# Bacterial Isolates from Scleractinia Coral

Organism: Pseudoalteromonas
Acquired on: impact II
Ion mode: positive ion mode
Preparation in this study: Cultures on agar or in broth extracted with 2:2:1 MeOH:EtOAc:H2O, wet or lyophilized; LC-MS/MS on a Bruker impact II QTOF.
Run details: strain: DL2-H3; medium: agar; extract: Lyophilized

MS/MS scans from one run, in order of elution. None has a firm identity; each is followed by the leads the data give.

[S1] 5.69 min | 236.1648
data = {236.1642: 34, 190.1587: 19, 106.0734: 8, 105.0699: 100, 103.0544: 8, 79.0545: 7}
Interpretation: Mass differences fit CH2O2 to 190.1587. [M+H]+ of C14H21NO2; a weak lead is 4-methyl-2-(2-phenylethylamino)pentanoic acid, CC(C)CC(NCCc1ccccc1)C(=O)O or something close to it.
Ranked candidates for C14H21NO2 [M+H]+: 4-methyl-2-(2-phenylethylamino)pentanoic acid, CC(C)CC(NCCc1ccccc1)C(=O)O 0.37 | other 0.63

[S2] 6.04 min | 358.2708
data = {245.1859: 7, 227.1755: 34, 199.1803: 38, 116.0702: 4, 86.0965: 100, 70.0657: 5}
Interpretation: Ion C18H36N3O4+, likely [M+H]+ of C18H35N3O4; structure open.
Ranked candidates for C18H35N3O4 [M+H]+: Leu-leu-leu, CC(C)CC(N)C(=O)NC(CC(C)C)C(=O)NC(CC(C)C)C(=O)O 0.15 | Ile-Ile-Ile, CCC(C)C(N)C(=O)NC(C(=O)NC(C(=O)O)C(C)CC)C(C)CC 0.04 | other 0.81

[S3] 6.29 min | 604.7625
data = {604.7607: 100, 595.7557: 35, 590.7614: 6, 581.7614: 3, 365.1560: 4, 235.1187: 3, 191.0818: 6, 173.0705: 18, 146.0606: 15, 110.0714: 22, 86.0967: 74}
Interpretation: Low-mass fragments fit 110.0714 C5H8N3+, 86.0967 C5H12N+. Commonly read as 110.0714 (histidine immonium), 86.0967 (leucine or isoleucine immonium), though other structures fit. Formula: undetermined. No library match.

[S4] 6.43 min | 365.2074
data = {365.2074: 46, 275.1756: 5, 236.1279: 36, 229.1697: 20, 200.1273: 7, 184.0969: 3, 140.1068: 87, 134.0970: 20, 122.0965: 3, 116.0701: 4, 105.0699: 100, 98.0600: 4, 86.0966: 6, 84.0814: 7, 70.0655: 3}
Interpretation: Low-mass fragments fit 140.1068 C8H14NO+, 134.0970 C9H12N+, 105.0699 C8H9+. Candidate ion formulas, none certain: C19H29N2O5+ (100% of fragment height). The first would be C19H28N2O5 as [M+H]+. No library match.

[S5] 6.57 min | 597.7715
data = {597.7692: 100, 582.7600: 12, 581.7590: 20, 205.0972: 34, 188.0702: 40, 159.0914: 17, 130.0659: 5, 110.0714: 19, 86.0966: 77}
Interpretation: Low-mass fragments fit 159.0914 C10H11N2+, 110.0714 C5H8N3+, 86.0966 C5H12N+. Commonly read as 159.0914 (tryptophan immonium), 110.0714 (histidine immonium), 86.0966 (leucine or isoleucine immonium), though other structures fit. Formula: undetermined. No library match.

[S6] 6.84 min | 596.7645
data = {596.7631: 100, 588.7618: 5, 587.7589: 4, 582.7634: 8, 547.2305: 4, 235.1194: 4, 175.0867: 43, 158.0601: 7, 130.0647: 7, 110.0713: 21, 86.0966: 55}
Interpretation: Low-mass fragments fit 130.0647 C9H8N+, 110.0713 C5H8N3+, 86.0966 C5H12N+. Commonly read as 110.0713 (histidine immonium), 86.0966 (leucine or isoleucine immonium), though other structures fit. Formula: undetermined. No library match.

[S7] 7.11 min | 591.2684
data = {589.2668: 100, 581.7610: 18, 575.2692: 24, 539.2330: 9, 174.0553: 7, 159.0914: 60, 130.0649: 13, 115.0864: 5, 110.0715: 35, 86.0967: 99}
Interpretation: Low-mass fragments fit 159.0914 C10H11N2+, 110.0715 C5H8N3+, 86.0967 C5H12N+. Commonly read as 159.0914 (tryptophan immonium), 110.0715 (histidine immonium), 86.0967 (leucine or isoleucine immonium), though other structures fit. Formula: undetermined. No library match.

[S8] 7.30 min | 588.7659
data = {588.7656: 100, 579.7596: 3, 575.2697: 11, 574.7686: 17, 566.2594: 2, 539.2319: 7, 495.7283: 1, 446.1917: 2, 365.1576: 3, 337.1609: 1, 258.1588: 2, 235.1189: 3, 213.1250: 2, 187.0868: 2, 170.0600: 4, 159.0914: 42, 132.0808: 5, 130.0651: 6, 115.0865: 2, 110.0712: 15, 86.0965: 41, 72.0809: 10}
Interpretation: Low-mass fragments fit 159.0914 C10H11N2+, 110.0712 C5H8N3+, 86.0965 C5H12N+. Commonly read as 159.0914 (tryptophan immonium), 110.0712 (histidine immonium), 86.0965 (leucine or isoleucine immonium), though other structures fit. Formula: undetermined. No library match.

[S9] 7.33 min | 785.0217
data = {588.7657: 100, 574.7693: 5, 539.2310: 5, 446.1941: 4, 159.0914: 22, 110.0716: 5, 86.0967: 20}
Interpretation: Low-mass fragments fit 159.0914 C10H11N2+, 86.0967 C5H12N+. Commonly read as 159.0914 (tryptophan immonium), 86.0967 (leucine or isoleucine immonium), though other structures fit. Formula: undetermined. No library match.

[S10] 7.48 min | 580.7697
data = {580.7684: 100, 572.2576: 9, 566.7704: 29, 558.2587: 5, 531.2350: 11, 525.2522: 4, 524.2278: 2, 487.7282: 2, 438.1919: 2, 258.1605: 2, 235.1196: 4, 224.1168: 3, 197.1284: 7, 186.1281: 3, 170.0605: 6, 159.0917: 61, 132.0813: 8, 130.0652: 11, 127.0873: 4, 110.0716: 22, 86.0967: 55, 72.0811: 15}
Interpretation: Low-mass fragments fit 159.0917 C10H11N2+, 86.0967 C5H12N+, 72.0811 C4H10N+. Commonly read as 159.0917 (tryptophan immonium), 86.0967 (leucine or isoleucine immonium), though other structures fit. Formula: undetermined. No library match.

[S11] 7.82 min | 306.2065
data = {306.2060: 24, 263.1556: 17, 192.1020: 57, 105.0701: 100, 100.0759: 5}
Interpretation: Ion C18H28NO3+, likely [M+H]+ of C18H27NO3; structure open.

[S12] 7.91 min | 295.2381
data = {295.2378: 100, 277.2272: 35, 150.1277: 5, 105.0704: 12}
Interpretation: Mass differences fit H2O to 277.2272. Ion C17H31N2O2+, likely [M+H]+ of C17H30N2O2; structure open.

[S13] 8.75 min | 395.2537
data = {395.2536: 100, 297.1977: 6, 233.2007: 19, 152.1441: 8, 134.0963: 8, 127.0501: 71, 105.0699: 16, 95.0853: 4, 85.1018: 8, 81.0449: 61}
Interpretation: Mass differences fit C6H10O5 to 233.2007. Best ion formula, uncertain: C21H35N2O5+.

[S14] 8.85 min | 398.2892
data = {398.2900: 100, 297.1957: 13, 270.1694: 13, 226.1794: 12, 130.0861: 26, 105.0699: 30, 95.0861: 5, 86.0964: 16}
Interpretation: Best ion formula, uncertain: C22H40NO5+.
Ranked candidates for C22H36O5 [M+NH4]+: Limaprost, CCCCC(C)CC(O)C=CC1C(O)CC(=O)C1CCCCC=CC(=O)O 0.29 | other 0.71

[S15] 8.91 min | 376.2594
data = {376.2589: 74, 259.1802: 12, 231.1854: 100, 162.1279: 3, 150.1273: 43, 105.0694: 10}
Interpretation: Best ion formula, uncertain: C21H34N3O3+.

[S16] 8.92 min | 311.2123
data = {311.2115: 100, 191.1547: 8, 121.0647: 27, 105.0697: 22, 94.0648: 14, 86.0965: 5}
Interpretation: Best ion formula, uncertain: C20H27N2O+.

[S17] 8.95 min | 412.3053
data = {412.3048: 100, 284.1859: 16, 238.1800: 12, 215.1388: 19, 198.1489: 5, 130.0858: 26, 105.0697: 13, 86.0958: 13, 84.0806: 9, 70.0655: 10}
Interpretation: Low-mass fragments fit 105.0697 C8H9+, 86.0958 C5H12N+, 70.0655 C4H8N+. Commonly read as 86.0958 (leucine or isoleucine immonium), 70.0655 (proline immonium), though other structures fit. Formula: undetermined. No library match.

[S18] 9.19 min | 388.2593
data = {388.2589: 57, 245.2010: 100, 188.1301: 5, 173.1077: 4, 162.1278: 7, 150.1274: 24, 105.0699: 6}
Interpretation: Best ion formula, uncertain: C22H34N3O3+. This scan alone may not settle the call.

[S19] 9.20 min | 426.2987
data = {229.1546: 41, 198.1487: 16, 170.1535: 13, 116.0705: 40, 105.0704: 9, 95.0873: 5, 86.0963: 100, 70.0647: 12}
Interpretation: Low-mass fragments fit 116.0705 C5H10NO2+, 86.0963 C5H12N+, 70.0647 C4H8N+. Commonly read as 86.0963 (leucine or isoleucine immonium), though other structures fit. Formula: undetermined. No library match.

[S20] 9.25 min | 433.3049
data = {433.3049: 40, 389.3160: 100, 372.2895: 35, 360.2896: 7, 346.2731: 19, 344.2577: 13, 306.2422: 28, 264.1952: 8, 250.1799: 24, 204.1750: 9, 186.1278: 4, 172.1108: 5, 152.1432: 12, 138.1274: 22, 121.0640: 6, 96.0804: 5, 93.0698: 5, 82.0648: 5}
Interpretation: Mass differences fit CO2 to 389.3160. Ion C25H41N2O4+, likely [M+H]+ of C25H40N2O4; structure open.

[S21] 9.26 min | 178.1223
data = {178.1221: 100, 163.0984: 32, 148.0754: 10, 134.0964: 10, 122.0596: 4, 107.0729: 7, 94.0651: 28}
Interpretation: Mass differences fit C4H8 to 122.0596. Ion C11H16NO+, likely [M+H]+ of C11H15NO; structure open.

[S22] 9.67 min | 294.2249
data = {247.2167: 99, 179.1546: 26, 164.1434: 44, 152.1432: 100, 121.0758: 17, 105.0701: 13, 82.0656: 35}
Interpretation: Best ion formula, uncertain: C17H29N2O2+. The selected precursor is its M+1 isotope peak.
